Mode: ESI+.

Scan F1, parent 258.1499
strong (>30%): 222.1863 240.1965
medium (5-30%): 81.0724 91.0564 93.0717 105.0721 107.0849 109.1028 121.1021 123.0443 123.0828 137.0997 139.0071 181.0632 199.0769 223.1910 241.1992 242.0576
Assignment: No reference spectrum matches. No formula scored well. Mass differences fit C3H9N to 199.0769. Fragments with one fitting formula: 121.1021 C9H13+, 109.1028 C8H13+. Eluted at 3.5 min.

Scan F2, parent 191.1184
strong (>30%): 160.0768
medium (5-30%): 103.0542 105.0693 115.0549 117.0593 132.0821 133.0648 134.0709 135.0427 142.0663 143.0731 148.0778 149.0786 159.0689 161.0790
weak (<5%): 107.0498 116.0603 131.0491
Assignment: [M+H]+ of C11H14N2O, probably N-Methylserotonin, CNCCc1c[nH]c2ccc(O)cc12. (p = 0.71). Eluted at 0.5 min.
Fragment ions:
  103.0542 C8H7+ (loss of C3H8N2O)
  107.0498 C7H7O+ (loss of C4H8N2)
  115.0549 C9H7+ (loss of C2H8N2O)
  131.0491 C9H7O+ (loss of C2H8N2)
  132.0821 C9H10N+ (loss of C2H5NO)
  133.0648 C9H9O+ (loss of C2H6N2)
  142.0663 C10H8N+ (loss of CH7NO)
  159.0689 C10H9NO+•
  160.0768 C10H10NO+ (loss of CH5N)
Structure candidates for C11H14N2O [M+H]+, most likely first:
  N-Methylserotonin, CNCCc1c[nH]c2ccc(O)cc12: 0.71
  none of these: 0.29

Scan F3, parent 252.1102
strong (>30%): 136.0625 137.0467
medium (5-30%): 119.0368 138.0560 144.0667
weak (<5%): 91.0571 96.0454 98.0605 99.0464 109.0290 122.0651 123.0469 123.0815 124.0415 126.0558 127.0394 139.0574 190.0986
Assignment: [M+H]+ of C10H13N5O3; best candidate, uncertain: Deoxyadenosine, Nc1ncnc2c1ncn2C1CC(O)C(CO)O1. (p = 0.58). Eluted at 0.4 min.
Fragment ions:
  119.0368 C5H3N4+
  126.0558 C6H8NO2+
  136.0625 C5H6N5+
  138.0560 C7H8NO2+
  144.0667 C6H10NO3+
Structure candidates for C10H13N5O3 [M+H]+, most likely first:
  Deoxyadenosine, Nc1ncnc2c1ncn2C1CC(O)C(CO)O1: 0.58
  5'-deoxyadenosine, CC1OC(n2cnc3c(N)ncnc32)C(O)C1O: 0.04
  cordycepin, Nc1ncnc2c1ncn2C1OC(CO)CC1O: 0.04
  none of these: 0.34

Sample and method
Organism listed for the study: Homo sapiens
Mass spectrometer: maXis
This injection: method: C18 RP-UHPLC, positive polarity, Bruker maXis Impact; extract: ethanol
Data set: CIAO C18-LC-MS/MS Positive Polarity
Keywords: fecal, plasma, food
